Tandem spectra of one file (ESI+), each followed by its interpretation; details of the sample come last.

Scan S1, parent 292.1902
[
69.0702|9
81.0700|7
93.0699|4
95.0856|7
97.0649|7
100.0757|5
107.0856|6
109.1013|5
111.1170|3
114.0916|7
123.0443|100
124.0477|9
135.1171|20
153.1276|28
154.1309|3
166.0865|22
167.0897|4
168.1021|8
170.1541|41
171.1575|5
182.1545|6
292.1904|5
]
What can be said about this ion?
Ion C17H26NO3+, likely [M+H]+ of C17H25NO3; structure open. This scan alone may not settle the call. (p = 0.76). Retention time: 4.4 min.
Assigned peaks: 69.0702 C5H9+; 81.0700 C6H9+; 93.0699 C7H9+ (C10H17NO3 lost); 95.0856 C7H11+ (C10H15NO3 lost); 97.0649 C6H9O+ (C11H17NO2 lost); 100.0757 C5H10NO+ (C12H16O2 lost); 107.0856 C8H11+ (C9H15NO3 lost); 109.1013 C8H13+ (C9H13NO3 lost); 114.0916 C6H12NO+ (C11H14O2 lost); 123.0443 C7H7O2+ (C10H19NO lost); 135.1171 C10H15+ (C7H11NO3 lost); 153.1276 C10H17O+ (C7H9NO2 lost); 166.0865 C9H12NO2+ (C8H14O lost); 168.1021 C9H14NO2+ (C8H12O lost); 170.1541 C10H20NO+ (C7H6O2 lost); 182.1545 C11H20NO+ (C6H6O2 lost); 292.1904 C17H26NO3+ (precursor)
Ranked candidates for C17H25NO3 [M+H]+: 0.48 N-[(3,4-dihydroxyphenyl)methyl]-8-methylnon-6-enamide, CC(C)C=CCCCCC(=O)NCc1ccc(O)c(O)c1; 0.52 something else

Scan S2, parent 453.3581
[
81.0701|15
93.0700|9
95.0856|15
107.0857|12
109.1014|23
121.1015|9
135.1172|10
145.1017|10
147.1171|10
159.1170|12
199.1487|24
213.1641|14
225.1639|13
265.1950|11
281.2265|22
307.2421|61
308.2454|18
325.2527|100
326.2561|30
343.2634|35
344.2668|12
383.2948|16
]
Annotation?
The ion is C27H49O5+. Much of the strong signal is not assigned to this ion. Retention time: 4.4 min.

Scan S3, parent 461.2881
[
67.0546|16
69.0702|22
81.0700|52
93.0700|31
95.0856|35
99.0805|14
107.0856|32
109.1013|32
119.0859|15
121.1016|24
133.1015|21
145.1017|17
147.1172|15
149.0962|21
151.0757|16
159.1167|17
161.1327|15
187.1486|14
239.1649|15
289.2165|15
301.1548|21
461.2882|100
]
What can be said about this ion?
Tentative composition C27H41O6+. This scan alone may not settle the call. (p = 0.65). Retention time: 4.4 min.
Assigned peaks: 67.0546 C5H7+; 69.0702 C5H9+; 81.0700 C6H9+; 93.0700 C7H9+; 95.0856 C7H11+; 99.0805 C6H11O+; 107.0856 C8H11+; 109.1013 C8H13+; 119.0859 C9H11+; 121.1016 C9H13+; 133.1015 C10H13+; 145.1017 C11H13+; 147.1172 C11H15+; 149.0962 C10H13O+; 151.0757 C9H11O2+; 159.1167 C12H15+; 161.1327 C12H17+; 187.1486 C14H19+; 239.1649 C14H23O3+; 289.2165 C19H29O2+ (C8H12O4 lost); 461.2882 C27H41O6+ (precursor)

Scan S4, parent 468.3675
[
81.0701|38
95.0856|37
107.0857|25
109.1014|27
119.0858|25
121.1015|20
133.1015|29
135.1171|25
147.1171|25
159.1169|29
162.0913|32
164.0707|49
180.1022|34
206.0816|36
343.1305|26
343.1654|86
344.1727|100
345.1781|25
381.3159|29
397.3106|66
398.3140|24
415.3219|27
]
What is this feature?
Tentative composition C27H50NO5+. Likely class: Steroids and steroid derivatives. (p = 0.70). Retention time: 4.4 min.
Assigned peaks: 81.0701 C6H9+; 95.0856 C7H11+; 107.0857 C8H11+; 109.1014 C8H13+; 119.0858 C9H11+; 121.1015 C9H13+; 133.1015 C10H13+; 135.1171 C10H15+; 147.1171 C11H15+; 159.1169 C12H15+; 162.0913 C10H12NO+; 164.0707 C9H10NO2+; 180.1022 C10H14NO2+; 206.0816 C11H12NO3+; 397.3106 C27H41O2+ (H9NO3 lost); 415.3219 C27H43O3+ (2 H2O + NH3 lost)

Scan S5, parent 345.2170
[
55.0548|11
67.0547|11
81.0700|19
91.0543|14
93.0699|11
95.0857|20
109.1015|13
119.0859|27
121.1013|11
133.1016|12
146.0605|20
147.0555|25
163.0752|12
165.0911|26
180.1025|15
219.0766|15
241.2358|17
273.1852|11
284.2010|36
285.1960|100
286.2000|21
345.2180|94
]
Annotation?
Ion C20H29N2O3+, likely [M+H]+ of C20H28N2O3; structure open. This scan alone may not settle the call. (p = 0.77). Retention time: 4.4 min.
Assigned peaks: 55.0548 C4H7+; 67.0547 C5H7+; 81.0700 C6H9+; 91.0543 C7H7+; 93.0699 C7H9+; 95.0857 C7H11+; 109.1015 C8H13+; 119.0859 C9H11+; 121.1013 C9H13+; 133.1016 C10H13+; 146.0605 C9H8NO+ (C11H21NO2 lost); 147.0555 C8H7N2O+ (C12H22O2 lost); 163.0752 C10H11O2+ (C10H18N2O lost); 165.0911 C10H13O2+ (C10H16N2O lost); 180.1025 C10H14NO2+ (C10H15NO lost); 219.0766 C11H11N2O3+ (C9H18 lost); 273.1852 C18H25O2+ (C2H4N2O lost); 284.2010 C19H26NO+ (CH3NO2 lost); 285.1960 C18H25N2O+ (C2H4O2 lost); 345.2180 C20H29N2O3+ (precursor)

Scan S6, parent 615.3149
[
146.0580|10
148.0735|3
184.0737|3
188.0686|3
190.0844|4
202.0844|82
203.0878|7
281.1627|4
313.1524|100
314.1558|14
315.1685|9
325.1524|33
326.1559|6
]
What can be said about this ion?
[M+Na]+ of C33H44N4O6, probably Urobilinogen, CCC1=C(C)C(Cc2[nH]c(Cc3[nH]c(CC4NC(=O)C(C)=C4CC)c(C)c3CCC(=O)O)c(CCC(=O)O)c2C)NC1=O. Likely class: Tetrapyrroles and derivatives. (p = 0.73). Retention time: 4.4 min.
Assigned peaks: 146.0580 C7H9NNaO+; 202.0844 C10H13NNaO2+; 313.1524 C16H22N2NaO3+; 315.1685 C16H24N2NaO3+
Ranked candidates for C33H44N4O6 [M+Na]+: 0.73 Urobilinogen, CCC1=C(C)C(Cc2[nH]c(Cc3[nH]c(CC4NC(=O)C(C)=C4CC)c(C)c3CCC(=O)O)c(CCC(=O)O)c2C)NC1=O; 0.08 CCC1=C(C)C(Cc2[nH]c(Cc3[nH]c(CC4NC(=O)C(CC)=C4C)c(C)c3CCC(=O)O)c(CCC(=O)O)c2C)NC1=O; 0.19 something else

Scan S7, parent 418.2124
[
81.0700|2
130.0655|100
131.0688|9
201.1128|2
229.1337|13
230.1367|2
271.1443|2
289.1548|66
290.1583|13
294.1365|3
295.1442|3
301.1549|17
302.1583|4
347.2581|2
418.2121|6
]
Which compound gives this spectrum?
Ion C25H28N3O3+, likely [M+H]+ of C25H27N3O3; structure open. (p = 0.88). Retention time: 4.5 min.
Assigned peaks: 130.0655 C9H8N+; 229.1337 C14H17N2O+ (C11H11NO2 lost); 289.1548 C16H21N2O3+ (C9H7N lost); 301.1549 C17H21N2O3+ (C8H7N lost); 418.2121 C25H28N3O3+ (precursor)

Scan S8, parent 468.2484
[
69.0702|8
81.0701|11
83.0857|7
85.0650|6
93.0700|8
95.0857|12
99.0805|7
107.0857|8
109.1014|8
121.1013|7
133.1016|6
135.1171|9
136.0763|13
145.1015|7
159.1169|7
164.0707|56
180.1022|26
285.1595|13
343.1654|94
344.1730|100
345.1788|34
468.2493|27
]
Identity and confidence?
Fragments with one fitting formula: 159.1169 C12H15+, 145.1015 C11H13+, 136.0763 C8H10NO+, 135.1171 C10H15+, 133.1016 C10H13+, 121.1013 C9H13+, 109.1014 C8H13+, 107.0857 C8H11+, 99.0805 C6H11O+, 95.0857 C7H11+, 93.0700 C7H9+, 85.0650 C5H9O+, 83.0857 C6H11+, 81.0701 C6H9+, 69.0702 C5H9+. No confident formula. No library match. Retention time: 4.5 min.

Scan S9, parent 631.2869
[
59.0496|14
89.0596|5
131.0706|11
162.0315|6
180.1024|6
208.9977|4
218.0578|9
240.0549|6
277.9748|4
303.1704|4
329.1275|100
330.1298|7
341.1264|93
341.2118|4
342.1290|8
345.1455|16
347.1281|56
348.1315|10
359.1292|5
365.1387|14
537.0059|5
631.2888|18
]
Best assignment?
Fragments with one fitting formula: 131.0706 C6H11O3+, 59.0496 C3H7O+. No confident formula. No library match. Retention time: 4.5 min.

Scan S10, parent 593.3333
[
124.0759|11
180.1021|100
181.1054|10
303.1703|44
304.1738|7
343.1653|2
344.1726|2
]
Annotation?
Tentatively Urobilinogen, CCC1=C(C)C(Cc2[nH]c(Cc3[nH]c(CC4NC(=O)C(C)=C4CC)c(C)c3CCC(=O)O)c(CCC(=O)O)c2C)NC1=O (C33H44N4O6, [M+H]+). Likely class: Tetrapyrroles and derivatives. (p = 0.65). Retention time: 4.5 min.
Assigned peaks: 124.0759 C7H10NO+; 180.1021 C10H14NO2+; 303.1703 C17H23N2O3+
Ranked candidates for C33H44N4O6 [M+H]+: 0.65 Urobilinogen, CCC1=C(C)C(Cc2[nH]c(Cc3[nH]c(CC4NC(=O)C(C)=C4CC)c(C)c3CCC(=O)O)c(CCC(=O)O)c2C)NC1=O; 0.06 CCC1=C(C)C(Cc2[nH]c(Cc3[nH]c(CC4NC(=O)C(CC)=C4C)c(C)c3CCC(=O)O)c(CCC(=O)O)c2C)NC1=O; 0.29 something else

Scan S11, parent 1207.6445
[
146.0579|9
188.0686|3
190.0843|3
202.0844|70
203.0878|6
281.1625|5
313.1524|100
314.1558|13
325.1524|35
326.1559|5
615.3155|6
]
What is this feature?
Tentative composition C66H88N8NaO12+. (p = 0.58). Retention time: 4.5 min.
Assigned peaks: 146.0579 C7H9NNaO+; 281.1625 C16H22N2NaO+
Ranked candidates for C33H44N4O6 [2M+Na]+: 0.30 Urobilinogen, CCC1=C(C)C(Cc2[nH]c(Cc3[nH]c(CC4NC(=O)C(C)=C4CC)c(C)c3CCC(=O)O)c(CCC(=O)O)c2C)NC1=O; 0.70 something else

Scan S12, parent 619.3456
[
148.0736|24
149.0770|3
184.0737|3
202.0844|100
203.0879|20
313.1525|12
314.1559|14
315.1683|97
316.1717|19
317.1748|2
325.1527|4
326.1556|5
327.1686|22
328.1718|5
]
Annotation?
[M+Na]+ of C33H48N4O6, probably Stercobilinogen, CCC1C(=O)NC(Cc2[nH]c(Cc3[nH]c(CC4NC(=O)C(C)C4CC)c(C)c3CCC(=O)O)c(CCC(=O)O)c2C)C1C. (p = 0.76). Retention time: 4.5 min.
Assigned peaks: 148.0736 C7H11NNaO+; 202.0844 C10H13NNaO2+; 313.1525 C16H22N2NaO3+; 315.1683 C16H24N2NaO3+; 325.1527 C17H22N2NaO3+; 326.1556 C23H20NO+; 327.1686 C17H24N2NaO3+
Ranked candidates for C33H48N4O6 [M+Na]+: 0.76 Stercobilinogen, CCC1C(=O)NC(Cc2[nH]c(Cc3[nH]c(CC4NC(=O)C(C)C4CC)c(C)c3CCC(=O)O)c(CCC(=O)O)c2C)C1C; 0.24 something else

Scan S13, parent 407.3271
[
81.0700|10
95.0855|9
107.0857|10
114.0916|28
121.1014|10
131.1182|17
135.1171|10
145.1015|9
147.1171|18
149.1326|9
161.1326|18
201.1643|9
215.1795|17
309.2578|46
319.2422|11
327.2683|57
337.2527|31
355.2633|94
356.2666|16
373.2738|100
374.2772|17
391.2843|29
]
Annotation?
Tentative composition C24H43N2O3+. This scan alone may not settle the call. Much of the strong signal is not assigned to this ion. Retention time: 4.5 min.

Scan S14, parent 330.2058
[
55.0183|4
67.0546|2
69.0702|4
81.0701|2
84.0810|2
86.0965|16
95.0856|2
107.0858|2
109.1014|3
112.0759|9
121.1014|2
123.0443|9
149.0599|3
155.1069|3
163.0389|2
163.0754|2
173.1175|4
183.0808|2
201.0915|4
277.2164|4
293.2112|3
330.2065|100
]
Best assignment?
Ion C20H28NO3+, likely [M+H]+ of C20H27NO3; structure open. (p = 0.88). Retention time: 4.5 min.
Assigned peaks: 55.0183 C3H3O+; 67.0546 C5H7+; 69.0702 C5H9+; 81.0701 C6H9+; 84.0810 C5H10N+; 86.0965 C5H12N+; 95.0856 C7H11+; 107.0858 C8H11+; 109.1014 C8H13+; 112.0759 C6H10NO+; 121.1014 C9H13+; 123.0443 C7H7O2+; 149.0599 C9H9O2+ (C11H19NO lost); 155.1069 C9H15O2+ (C11H13NO lost); 163.0389 C9H7O3+ (C11H21N lost); 163.0754 C10H11O2+ (C10H17NO lost); 173.1175 C9H17O3+ (C11H11N lost); 183.0808 C13H11O+ (C7H17NO2 lost); 201.0915 C13H13O2+ (C7H15NO lost); 330.2065 C20H28NO3+ (precursor)
Ranked candidates for C20H27NO3 [M+H]+: 0.22 O=C(C=CCCCCC=Cc1ccc(O)c(O)c1)N1CCCCC1 (in silico); 0.78 something else

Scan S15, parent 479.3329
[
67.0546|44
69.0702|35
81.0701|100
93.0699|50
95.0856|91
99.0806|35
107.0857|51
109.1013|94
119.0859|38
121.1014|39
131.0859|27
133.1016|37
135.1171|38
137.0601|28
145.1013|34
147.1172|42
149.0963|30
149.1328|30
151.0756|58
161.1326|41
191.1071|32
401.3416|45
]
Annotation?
Tentative formulas, best first: C23H47N2O8+ (95% of fragment height). Under C23H47N2O8+: peaks explained: 191.1071 C12H15O2+, 161.1326 C12H17+, 151.0756 C9H11O2+, 149.1328 C11H17+, 149.0963 C10H13O+, 147.1172 C11H15+, 145.1013 C11H13+, 137.0601 C8H9O2+, 135.1171 C10H15+, 133.1016 C10H13+, 131.0859 C10H11+, 121.1014 C9H13+, 119.0859 C9H11+, 109.1013 C8H13+, 107.0857 C8H11+, 99.0806 C6H11O+, 95.0856 C7H11+, 93.0699 C7H9+, 81.0701 C6H9+, 69.0702 C5H9+, 67.0546 C5H7+. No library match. Retention time: 4.5 min.

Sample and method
Sample origin: Homo sapiens
Instrument: Q Exactive
Preparation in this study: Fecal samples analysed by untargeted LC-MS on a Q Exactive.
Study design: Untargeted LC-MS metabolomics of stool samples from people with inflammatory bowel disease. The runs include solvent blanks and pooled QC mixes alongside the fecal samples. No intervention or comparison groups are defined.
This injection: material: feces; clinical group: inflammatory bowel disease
Title: IBD Stool Samples Metabolomics
Repository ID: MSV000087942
